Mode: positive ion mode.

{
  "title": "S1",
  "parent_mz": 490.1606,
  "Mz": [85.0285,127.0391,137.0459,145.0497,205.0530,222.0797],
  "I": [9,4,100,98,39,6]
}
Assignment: Small ions: 145.0497 C6H9O4+, 137.0459 C5H5N4O+, 85.0285 C4H5O2+. Collision energy 40.

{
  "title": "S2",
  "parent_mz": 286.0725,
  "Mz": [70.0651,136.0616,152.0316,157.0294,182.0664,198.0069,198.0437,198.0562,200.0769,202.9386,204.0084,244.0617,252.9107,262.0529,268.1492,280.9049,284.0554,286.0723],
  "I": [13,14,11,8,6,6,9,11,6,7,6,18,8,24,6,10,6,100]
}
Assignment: Composition C10H17NNaO5S+; not identified further. This scan alone may not settle the call. Collision energy 30.

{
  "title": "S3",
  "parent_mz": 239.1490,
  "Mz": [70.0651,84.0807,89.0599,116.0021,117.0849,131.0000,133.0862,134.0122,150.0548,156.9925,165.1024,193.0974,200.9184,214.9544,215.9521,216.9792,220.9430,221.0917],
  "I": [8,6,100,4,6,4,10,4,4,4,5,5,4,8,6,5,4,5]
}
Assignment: Tentatively pentaethylene glycol, OCCOCCOCCOCCOCCO or a related isomer (C10H22O6, [M+H]+). Likely class: Organooxygen compounds. Collision energy 30.
Peaks: 89.0599 = C4H9O2+; 133.0862 = C6H13O3+
Candidates for C10H22O6 [M+H]+, with the chance of each: pentaethylene glycol, OCCOCCOCCOCCOCCO 43%; not listed 57%

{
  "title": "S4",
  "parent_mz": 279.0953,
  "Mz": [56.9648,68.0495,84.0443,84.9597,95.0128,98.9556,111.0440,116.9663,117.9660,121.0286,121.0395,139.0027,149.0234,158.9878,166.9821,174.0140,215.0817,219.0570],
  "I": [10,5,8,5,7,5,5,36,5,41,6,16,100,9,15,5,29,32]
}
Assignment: Ion C11H16N2NaO5+, likely [M+Na]+ of C11H16N2O5; structure open. This scan alone may not settle the call. Collision energy 50.
Peaks: 68.0495 = C4H6N+; 84.0443 = C4H6NO+; 95.0128 = C5H3O2+; 111.0440 = C6H7O2+; 121.0286 = C7H5O2+; 121.0395 = C6H5N2O+; 149.0234 = C8H5O3+; 166.9821 = C4H2NNaO5+•
Candidates for C11H16N2O5 [M+Na]+, with the chance of each: 1-(beta-Ribofuranosyl)-1,4-dihydronicotinamide, NC(=O)C1=CN(C2OC(CO)C(O)C2O)C=CC1 28%; O=C(NC1OC(CO)C(O)C1O)C1C=CC=NC1 7%; C=C1NC(=O)C(C)=CN1C1OC(CO)C(O)C1O 5%; not listed 60%

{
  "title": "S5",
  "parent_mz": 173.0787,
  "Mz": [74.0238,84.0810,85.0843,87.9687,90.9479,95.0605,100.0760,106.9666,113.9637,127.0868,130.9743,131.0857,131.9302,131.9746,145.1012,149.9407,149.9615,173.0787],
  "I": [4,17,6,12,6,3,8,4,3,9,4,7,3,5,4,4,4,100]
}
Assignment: Small ions: 127.0868 C6H11N2O+, 100.0760 C5H10NO+, 95.0605 C5H7N2+. Collision energy 25.

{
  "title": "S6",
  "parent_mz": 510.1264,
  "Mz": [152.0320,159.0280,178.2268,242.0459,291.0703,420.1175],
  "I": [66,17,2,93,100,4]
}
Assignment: No confident match or formula. Collision energy 20.

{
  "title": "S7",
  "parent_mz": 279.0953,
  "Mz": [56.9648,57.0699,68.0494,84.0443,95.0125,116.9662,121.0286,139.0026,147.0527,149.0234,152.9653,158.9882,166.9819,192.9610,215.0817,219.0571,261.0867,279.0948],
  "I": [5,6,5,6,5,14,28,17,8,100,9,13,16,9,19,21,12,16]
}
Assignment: Ion C11H16N2NaO5+, likely [M+Na]+ of C11H16N2O5; structure open. This scan alone may not settle the call. Collision energy 40.
Peaks: 57.0699 = C4H9+; 68.0494 = C4H6N+; 84.0443 = C4H6NO+; 95.0125 = C5H3O2+; 121.0286 = C7H5O2+; 147.0527 = C6H8N2NaO+; 149.0234 = C8H5O3+; 166.9819 = C4H2NNaO5+•; 279.0948 = C11H16N2NaO5+ precursor
Candidates for C11H16N2O5 [M+Na]+, with the chance of each: 1-(beta-Ribofuranosyl)-1,4-dihydronicotinamide, NC(=O)C1=CN(C2OC(CO)C(O)C2O)C=CC1 28%; O=C(NC1OC(CO)C(O)C1O)C1C=CC=NC1 7%; C=C1NC(=O)C(C)=CN1C1OC(CO)C(O)C1O 5%; not listed 60%

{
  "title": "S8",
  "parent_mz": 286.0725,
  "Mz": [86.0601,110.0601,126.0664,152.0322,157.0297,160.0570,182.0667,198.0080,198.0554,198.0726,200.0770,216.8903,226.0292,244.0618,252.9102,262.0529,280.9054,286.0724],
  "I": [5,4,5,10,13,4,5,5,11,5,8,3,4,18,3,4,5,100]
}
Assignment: Composition C10H17NNaO5S+; not identified further. This scan alone may not settle the call. Collision energy 30.

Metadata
Species named by the depositors: Homo sapiens
Dataset: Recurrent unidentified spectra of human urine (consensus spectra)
